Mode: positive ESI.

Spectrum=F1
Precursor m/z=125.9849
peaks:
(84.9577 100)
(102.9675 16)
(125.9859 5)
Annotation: Probably not a sample metabolite as such: calcium adduct ion, CaC3H4NO2+. A better scan would help confirm this. (p = 0.87). RT 231 s.

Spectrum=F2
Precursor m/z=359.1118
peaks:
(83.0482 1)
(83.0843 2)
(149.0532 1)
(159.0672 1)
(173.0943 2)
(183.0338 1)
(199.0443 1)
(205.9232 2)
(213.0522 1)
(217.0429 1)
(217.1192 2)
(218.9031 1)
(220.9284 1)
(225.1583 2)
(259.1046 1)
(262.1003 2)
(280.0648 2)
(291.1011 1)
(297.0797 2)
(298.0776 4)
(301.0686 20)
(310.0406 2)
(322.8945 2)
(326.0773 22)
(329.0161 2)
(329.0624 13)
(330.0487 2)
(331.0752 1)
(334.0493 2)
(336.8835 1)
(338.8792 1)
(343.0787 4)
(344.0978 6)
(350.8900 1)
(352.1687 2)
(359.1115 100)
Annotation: Fragment formulas: 343.0787 C18H15O7+, 329.0624 C17H13O7+, 301.0686 C16H13O6+, 83.0843 C6H11+. Ion C19H19O7+, likely [M+H]+ of C19H18O7; structure open. Likely class: Flavonoids. (p = 0.87). RT 249 s.

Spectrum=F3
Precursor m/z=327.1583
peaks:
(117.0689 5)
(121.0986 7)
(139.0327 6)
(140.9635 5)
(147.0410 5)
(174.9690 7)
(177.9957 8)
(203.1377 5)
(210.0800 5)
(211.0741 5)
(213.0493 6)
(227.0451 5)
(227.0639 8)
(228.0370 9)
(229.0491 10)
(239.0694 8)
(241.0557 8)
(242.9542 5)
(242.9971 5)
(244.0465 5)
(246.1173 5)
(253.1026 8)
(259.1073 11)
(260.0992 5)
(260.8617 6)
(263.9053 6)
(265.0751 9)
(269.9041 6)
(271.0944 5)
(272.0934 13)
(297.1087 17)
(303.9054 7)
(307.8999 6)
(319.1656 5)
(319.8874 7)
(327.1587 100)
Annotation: Fragment formulas: 271.0944 C16H15O4+, 239.0694 C15H11O3+, 229.0491 C13H9O4+, 117.0689 C9H9+. Best ion formula, uncertain: C20H23O4+. RT 240 s.

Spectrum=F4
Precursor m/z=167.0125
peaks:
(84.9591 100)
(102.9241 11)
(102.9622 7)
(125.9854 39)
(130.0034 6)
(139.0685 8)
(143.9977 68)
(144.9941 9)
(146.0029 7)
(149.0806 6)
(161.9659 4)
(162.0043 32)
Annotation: Probably not a sample metabolite as such: calcium adduct ion, CaC5H7N2O2+. A better scan would help confirm this. (p = 0.83). RT 245 s.

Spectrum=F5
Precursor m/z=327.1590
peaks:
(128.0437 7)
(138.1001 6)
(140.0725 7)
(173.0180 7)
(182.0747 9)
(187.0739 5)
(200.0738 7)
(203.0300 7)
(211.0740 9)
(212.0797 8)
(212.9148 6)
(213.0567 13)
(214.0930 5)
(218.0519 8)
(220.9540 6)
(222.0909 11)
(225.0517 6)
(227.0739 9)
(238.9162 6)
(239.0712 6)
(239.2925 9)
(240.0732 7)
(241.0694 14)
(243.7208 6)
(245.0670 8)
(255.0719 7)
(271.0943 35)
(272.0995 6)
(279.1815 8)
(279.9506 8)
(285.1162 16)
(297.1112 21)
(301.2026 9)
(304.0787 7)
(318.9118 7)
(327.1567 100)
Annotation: Best ion formula, uncertain: C20H23O4+. RT 243 s.

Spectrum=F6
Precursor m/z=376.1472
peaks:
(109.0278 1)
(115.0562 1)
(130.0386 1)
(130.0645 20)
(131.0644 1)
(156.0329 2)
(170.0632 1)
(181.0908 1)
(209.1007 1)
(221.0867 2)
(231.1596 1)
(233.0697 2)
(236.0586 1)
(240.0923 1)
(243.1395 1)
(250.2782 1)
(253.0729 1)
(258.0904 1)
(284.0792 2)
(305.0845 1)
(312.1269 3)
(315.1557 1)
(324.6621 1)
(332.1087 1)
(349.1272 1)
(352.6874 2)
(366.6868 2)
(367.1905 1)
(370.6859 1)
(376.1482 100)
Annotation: Best ion formula, uncertain: C22H22N3OS+. A better scan would help confirm this. (p = 0.71). RT 235 s.

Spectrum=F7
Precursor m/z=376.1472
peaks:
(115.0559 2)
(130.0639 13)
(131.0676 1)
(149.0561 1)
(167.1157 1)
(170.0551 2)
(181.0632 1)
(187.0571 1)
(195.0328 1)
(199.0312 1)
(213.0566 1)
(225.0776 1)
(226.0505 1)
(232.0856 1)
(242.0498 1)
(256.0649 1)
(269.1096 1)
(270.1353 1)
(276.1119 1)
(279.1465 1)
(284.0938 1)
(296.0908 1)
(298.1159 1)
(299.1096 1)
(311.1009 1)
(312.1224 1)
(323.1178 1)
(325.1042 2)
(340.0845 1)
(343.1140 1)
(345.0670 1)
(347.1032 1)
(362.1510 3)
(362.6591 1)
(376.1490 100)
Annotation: Best ion formula, uncertain: C22H22N3OS+. A better scan would help confirm this. (p = 0.71). RT 236 s.

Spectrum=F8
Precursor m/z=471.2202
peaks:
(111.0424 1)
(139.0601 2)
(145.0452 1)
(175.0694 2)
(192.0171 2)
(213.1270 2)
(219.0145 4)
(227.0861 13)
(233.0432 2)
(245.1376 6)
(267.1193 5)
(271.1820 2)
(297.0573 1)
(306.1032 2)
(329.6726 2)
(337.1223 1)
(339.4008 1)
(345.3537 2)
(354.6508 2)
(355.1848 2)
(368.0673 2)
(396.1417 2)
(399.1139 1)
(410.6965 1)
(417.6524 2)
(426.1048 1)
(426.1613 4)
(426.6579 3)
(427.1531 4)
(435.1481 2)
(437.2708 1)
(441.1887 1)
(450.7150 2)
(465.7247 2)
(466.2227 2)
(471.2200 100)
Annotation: Best ion formula, uncertain: C21H36NaO10+. A better scan would help confirm this. RT 252 s.

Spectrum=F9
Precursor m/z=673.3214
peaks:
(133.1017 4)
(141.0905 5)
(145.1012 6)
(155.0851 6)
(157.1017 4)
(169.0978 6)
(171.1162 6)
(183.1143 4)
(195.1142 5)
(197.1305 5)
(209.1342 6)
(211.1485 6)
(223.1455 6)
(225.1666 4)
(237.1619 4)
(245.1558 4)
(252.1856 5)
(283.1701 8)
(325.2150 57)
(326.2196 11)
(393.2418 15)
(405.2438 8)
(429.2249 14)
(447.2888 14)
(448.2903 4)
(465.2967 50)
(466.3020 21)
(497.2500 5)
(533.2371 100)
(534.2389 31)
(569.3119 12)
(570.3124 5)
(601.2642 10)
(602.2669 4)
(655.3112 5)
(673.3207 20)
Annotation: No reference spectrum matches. Formula: undetermined. Low-mass fragments fit 145.1012 C11H13+. RT 237 s.

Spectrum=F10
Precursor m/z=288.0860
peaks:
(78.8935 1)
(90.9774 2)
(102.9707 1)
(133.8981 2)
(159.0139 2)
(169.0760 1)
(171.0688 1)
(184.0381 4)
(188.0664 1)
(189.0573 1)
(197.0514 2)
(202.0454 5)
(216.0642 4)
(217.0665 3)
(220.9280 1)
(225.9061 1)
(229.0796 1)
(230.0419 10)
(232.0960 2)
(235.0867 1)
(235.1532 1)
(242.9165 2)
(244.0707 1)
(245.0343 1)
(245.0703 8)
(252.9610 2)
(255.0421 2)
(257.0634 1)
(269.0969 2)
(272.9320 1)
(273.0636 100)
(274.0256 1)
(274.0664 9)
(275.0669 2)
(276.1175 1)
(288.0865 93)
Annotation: Ion C15H14NO5+, likely [M+H]+ of C15H13NO5; structure open. A better scan would help confirm this. (p = 0.77). RT 251 s.

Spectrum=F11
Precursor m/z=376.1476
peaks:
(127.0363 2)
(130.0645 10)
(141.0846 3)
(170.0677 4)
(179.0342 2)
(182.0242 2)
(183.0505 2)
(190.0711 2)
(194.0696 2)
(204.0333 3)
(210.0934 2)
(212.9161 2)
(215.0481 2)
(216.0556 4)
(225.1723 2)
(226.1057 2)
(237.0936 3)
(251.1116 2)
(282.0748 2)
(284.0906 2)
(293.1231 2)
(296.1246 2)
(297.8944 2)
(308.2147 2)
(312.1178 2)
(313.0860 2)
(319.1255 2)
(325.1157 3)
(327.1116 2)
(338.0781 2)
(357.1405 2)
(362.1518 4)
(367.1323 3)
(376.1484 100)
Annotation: Best ion formula, uncertain: C22H22N3OS+. A better scan would help confirm this. RT 238 s.

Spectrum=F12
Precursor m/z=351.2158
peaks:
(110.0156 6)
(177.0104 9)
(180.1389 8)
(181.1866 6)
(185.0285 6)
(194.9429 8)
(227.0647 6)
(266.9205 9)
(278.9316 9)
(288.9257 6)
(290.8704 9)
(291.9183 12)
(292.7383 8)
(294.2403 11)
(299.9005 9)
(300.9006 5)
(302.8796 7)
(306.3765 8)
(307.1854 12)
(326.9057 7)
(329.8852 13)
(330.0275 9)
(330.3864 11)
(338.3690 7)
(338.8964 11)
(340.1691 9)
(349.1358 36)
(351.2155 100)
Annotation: Best ion formula, uncertain: C18H32NaO5+. This ion alone may not settle the call. RT 250 s.

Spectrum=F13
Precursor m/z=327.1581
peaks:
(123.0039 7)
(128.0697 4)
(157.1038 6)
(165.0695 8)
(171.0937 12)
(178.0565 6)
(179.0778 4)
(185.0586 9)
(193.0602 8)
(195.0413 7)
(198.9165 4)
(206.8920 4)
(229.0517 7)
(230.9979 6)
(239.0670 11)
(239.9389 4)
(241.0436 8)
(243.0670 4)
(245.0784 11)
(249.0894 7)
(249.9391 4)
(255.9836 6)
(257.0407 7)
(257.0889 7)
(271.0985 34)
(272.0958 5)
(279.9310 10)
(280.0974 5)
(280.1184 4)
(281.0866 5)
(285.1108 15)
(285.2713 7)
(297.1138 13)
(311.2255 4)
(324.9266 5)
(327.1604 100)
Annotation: Fragment formulas: 297.1138 C18H17O4+, 285.1108 C17H17O4+, 271.0985 C16H15O4+, 245.0784 C14H13O4+. Ion C20H23O4+, likely [M+H]+ of C20H22O4; structure open. RT 241 s.

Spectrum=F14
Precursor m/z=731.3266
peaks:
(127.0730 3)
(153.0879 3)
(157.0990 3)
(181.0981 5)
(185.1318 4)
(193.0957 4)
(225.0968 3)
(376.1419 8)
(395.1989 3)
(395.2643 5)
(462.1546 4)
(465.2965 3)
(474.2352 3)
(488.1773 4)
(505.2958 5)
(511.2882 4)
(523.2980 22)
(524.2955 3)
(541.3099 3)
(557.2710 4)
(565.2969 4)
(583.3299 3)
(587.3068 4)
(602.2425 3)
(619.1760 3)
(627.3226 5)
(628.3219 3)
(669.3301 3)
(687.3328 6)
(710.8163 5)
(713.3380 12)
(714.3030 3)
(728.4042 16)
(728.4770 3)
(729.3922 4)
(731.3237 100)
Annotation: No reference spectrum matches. Formula: undetermined. Neutral losses: NH3 to 714.3030, CO2 to 687.3328. RT 239 s.

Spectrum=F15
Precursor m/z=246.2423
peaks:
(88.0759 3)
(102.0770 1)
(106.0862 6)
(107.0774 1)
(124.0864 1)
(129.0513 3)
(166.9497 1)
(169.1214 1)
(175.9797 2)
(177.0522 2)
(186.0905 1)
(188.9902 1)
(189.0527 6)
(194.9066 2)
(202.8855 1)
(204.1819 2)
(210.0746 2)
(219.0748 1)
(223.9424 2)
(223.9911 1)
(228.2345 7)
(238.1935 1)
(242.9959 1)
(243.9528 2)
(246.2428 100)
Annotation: Peaks explained: 106.0862 C4H12NO2+, 88.0759 C4H10NO+. Best ion formula, uncertain: C14H32NO2+. RT 252 s.

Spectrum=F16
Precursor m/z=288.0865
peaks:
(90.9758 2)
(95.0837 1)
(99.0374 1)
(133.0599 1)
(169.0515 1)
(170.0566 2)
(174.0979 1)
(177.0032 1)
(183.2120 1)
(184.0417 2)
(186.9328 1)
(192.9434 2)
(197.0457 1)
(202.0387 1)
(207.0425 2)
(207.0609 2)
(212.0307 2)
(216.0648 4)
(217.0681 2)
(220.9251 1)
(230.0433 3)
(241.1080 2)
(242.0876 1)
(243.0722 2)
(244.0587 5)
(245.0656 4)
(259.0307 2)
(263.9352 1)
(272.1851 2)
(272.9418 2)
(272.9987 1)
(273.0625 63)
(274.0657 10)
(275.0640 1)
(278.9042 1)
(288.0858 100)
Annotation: Ion C15H14NO5+, likely [M+H]+ of C15H13NO5; structure open. A better scan would help confirm this. (p = 0.86). RT 253 s.

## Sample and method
Species: Citrus sinensis
Acquired on: maXis 4G
Study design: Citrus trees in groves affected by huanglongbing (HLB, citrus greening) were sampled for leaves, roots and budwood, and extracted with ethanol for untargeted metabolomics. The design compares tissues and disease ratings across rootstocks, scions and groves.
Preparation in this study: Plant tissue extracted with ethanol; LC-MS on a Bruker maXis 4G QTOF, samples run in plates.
Genotype: rootstock: Swingle
Hlb disease rating: 2
Health: Survivor
Strain: Hamlin
Material: Budwood
Dataset: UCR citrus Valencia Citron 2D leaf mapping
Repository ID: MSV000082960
